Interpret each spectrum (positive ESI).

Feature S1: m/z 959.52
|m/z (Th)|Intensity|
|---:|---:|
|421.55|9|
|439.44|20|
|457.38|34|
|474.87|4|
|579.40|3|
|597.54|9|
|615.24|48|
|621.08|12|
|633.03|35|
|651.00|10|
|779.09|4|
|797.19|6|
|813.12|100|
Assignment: Tentative composition C48H79O19+. The call may need more than this one scan. It comes off at 1798 s. Energy setting: 35.

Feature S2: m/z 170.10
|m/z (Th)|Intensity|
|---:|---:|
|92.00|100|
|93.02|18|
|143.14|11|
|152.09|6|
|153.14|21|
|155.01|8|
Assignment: Tentative composition C12H12N+. The call may need more than this one scan. It comes off at 2508 s. Energy setting: 35.

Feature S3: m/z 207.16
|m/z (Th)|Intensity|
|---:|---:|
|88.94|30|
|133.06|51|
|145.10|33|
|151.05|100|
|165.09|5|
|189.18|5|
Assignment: Tentative composition C10H23O4+. The call may need more than this one scan. It comes off at 1617 s. Energy setting: 35.

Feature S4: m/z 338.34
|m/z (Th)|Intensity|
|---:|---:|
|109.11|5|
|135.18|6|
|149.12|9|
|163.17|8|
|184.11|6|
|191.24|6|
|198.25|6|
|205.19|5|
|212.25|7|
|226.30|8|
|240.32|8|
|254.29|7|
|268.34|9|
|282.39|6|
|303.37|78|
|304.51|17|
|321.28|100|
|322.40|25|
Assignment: Tentative composition C22H44NO+. The call may need more than this one scan. It comes off at 2690 s. Energy setting: 35.

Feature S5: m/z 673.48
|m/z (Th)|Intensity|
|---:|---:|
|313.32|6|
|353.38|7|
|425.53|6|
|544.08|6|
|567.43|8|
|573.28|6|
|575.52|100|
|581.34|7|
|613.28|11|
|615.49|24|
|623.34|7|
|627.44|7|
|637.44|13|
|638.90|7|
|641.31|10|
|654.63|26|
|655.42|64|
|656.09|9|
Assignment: Tentative composition C37H70O8P+. The call may need more than this one scan. It comes off at 2498 s. Energy setting: 35.

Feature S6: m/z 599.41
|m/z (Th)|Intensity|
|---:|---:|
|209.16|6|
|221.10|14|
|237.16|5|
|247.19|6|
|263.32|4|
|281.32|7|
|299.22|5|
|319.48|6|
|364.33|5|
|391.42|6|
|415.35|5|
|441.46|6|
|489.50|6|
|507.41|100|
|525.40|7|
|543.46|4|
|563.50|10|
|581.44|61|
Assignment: Tentative composition C40H55O4+. The call may need more than this one scan. It comes off at 2272 s. Energy setting: 35.

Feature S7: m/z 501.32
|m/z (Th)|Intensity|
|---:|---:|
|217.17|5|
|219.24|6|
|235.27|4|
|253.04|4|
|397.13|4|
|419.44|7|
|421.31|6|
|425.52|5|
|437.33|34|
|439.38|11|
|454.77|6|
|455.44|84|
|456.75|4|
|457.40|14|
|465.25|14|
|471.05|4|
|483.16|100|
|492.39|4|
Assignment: Tentative composition C30H45O6+. The call may need more than this one scan. It comes off at 1617 s. Energy setting: 35.

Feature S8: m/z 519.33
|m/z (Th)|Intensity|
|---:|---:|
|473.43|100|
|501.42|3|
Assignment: Tentative composition C30H47O7+. The call may need more than this one scan. It comes off at 1947 s. Energy setting: 35.

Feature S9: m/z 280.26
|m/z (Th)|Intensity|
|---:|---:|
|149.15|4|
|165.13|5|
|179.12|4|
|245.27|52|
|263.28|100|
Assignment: Tentative composition C18H34NO+. The call may need more than this one scan. It comes off at 3115 s. Energy setting: 35.

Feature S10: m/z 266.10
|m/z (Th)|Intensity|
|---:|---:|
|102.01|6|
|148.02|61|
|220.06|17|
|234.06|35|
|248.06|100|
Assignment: Tentative composition C13H16NO5+. The call may need more than this one scan. It comes off at 1513 s. Energy setting: 35.

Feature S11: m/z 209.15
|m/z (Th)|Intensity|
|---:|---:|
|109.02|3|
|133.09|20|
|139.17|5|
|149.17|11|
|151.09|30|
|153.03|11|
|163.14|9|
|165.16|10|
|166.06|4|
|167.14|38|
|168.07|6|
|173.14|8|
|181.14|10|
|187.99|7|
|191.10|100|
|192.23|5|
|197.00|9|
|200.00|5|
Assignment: Tentative composition C13H21O2+. The call may need more than this one scan. It comes off at 1405 s. Energy setting: 35.

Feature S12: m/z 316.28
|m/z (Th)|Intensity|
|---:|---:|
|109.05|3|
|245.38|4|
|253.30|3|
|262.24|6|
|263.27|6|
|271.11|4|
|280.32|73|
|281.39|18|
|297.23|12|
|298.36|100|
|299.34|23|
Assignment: Tentative composition C18H38NO3+. The call may need more than this one scan. It comes off at 1972 s. Energy setting: 35.

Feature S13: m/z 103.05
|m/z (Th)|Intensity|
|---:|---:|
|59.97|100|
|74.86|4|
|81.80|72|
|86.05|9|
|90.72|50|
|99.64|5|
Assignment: Tentative composition C3H7N2O2+. The call may need more than this one scan. It comes off at 1955 s. Energy setting: 35.

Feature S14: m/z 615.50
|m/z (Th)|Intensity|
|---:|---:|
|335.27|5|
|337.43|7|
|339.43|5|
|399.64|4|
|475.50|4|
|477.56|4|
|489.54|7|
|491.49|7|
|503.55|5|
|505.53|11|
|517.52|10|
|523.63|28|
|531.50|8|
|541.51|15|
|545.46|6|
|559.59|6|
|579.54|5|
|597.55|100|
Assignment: Tentative composition C39H67O5+. The call may need more than this one scan. It comes off at 2958 s. Energy setting: 35.

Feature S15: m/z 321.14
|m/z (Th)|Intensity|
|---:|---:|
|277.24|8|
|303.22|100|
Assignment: Tentative composition C16H21N2O5+. The call may need more than this one scan. It comes off at 1413 s. Energy setting: 35.

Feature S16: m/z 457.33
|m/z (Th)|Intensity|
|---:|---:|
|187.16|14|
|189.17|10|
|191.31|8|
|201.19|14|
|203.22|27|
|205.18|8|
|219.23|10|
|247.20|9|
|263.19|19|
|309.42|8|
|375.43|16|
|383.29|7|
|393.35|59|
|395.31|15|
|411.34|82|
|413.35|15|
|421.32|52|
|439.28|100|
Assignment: Tentative composition C29H45O4+. The call may need more than this one scan. It comes off at 1646 s. Energy setting: 35.

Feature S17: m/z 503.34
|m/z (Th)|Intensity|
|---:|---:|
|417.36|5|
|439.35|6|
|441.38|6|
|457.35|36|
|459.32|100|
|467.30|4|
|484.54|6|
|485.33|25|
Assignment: Tentative composition C30H47O6+. The call may need more than this one scan. It comes off at 1890 s. Energy setting: 35.

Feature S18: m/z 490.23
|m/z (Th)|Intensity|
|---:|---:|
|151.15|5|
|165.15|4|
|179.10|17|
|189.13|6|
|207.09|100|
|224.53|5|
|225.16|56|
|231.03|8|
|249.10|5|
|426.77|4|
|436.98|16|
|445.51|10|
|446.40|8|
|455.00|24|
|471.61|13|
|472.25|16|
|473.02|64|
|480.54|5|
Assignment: Tentative composition C22H36NO11+. The call may need more than this one scan. It comes off at 1429 s. Energy setting: 35.

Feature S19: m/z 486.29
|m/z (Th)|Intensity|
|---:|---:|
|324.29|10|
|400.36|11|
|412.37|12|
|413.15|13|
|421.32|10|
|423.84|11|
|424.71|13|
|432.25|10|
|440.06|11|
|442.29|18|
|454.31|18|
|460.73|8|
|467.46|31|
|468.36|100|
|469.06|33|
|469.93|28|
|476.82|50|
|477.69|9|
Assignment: Tentative composition C22H40N5O7+. The call may need more than this one scan. It comes off at 1383 s. Energy setting: 35.

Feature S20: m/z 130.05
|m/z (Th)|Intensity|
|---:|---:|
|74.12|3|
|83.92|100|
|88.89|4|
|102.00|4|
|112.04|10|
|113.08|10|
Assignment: Tentative composition C5H8NO3+. The call may need more than this one scan. It comes off at 1833 s. Energy setting: 35.

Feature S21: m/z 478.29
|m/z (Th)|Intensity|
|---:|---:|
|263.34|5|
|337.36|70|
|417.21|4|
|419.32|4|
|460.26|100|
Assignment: Tentative composition C23H45NO7P+. The call may need more than this one scan. It comes off at 2472 s. Energy setting: 35.

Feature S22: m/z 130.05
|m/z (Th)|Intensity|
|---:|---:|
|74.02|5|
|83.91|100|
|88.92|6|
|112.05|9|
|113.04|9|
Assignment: Tentative composition C5H8NO3+. The call may need more than this one scan. It comes off at 1941 s. Energy setting: 35.

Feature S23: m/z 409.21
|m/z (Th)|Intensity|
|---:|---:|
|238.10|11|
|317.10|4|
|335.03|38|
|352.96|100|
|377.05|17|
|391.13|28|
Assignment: Tentative composition C19H29N4O6+. The call may need more than this one scan. It comes off at 1484 s. Energy setting: 35.

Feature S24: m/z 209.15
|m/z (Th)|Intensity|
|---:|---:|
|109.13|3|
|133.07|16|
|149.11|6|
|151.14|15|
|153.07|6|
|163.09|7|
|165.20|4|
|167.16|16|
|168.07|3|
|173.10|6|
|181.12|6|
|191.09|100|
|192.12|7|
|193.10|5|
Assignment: Tentative composition C13H21O2+. The call may need more than this one scan. It comes off at 1814 s. Energy setting: 35.

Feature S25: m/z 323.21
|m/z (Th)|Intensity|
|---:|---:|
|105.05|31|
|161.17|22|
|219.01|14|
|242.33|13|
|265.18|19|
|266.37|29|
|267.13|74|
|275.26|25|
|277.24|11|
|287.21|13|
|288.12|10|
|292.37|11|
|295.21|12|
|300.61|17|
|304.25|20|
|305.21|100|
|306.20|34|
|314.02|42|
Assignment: Tentative composition C15H31O7+. The call may need more than this one scan. It comes off at 1420 s. Energy setting: 35.

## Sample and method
Listed for the study as a whole: Medicago truncatula, blank sample
Mass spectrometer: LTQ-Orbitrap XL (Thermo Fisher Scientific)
Run details: organism: Medicago truncatula; treatment: 34S-labeled; tissue: shoot
Study: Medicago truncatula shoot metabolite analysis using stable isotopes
